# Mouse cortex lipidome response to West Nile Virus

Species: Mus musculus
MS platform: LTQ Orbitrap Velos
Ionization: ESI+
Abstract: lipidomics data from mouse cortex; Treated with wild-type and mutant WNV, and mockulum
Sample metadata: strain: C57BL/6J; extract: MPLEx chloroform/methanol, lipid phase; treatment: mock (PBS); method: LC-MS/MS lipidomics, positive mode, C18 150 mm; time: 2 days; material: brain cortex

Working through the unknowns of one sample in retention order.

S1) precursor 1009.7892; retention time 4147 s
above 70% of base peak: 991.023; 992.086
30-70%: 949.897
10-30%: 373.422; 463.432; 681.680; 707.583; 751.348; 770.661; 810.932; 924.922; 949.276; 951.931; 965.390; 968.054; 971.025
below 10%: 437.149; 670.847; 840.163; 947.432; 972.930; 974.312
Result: Ion formula probably C65H105N2O6+. Another ion of the same compound would help confirm this.

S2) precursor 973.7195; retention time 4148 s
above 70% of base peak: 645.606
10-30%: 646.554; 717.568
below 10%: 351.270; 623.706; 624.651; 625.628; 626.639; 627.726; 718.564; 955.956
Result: Ion formula probably C63H98NaO6+. This scan alone may not settle the call.

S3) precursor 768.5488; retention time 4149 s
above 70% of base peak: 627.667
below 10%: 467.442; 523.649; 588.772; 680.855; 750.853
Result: Ion formula probably C43H79NO8P+. This scan alone may not settle the call. Much of the strong signal is not assigned to this ion.

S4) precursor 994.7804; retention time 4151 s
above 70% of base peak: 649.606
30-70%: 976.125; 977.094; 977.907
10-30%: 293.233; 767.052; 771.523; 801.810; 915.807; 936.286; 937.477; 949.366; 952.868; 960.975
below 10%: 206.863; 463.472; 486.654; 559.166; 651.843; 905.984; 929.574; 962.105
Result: Composition C65H104NO6+; not identified further. This scan alone may not settle the call.

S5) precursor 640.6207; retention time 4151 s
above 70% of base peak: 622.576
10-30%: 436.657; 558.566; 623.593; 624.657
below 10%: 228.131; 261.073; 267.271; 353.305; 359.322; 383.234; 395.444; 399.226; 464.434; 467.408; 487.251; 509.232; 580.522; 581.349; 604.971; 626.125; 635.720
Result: Ion formula probably C40H82NO4+. Much of the strong signal is not assigned to this ion.

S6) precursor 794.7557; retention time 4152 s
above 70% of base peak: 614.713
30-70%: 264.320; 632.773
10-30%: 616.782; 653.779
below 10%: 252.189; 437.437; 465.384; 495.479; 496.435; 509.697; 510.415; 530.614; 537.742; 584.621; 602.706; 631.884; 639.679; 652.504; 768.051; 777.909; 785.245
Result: Ion formula probably C50H100NO5+.

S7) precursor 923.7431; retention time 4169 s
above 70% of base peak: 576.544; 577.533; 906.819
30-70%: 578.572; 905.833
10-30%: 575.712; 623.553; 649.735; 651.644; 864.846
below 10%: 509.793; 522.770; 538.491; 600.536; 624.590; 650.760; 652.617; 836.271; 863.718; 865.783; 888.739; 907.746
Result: Ion formula probably C57H104KO6+.

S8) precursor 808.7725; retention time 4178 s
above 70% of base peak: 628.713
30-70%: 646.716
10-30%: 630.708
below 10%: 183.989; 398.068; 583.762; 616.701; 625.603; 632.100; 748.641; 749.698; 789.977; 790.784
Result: Ion formula probably C51H102NO5+. This scan alone may not settle the call.
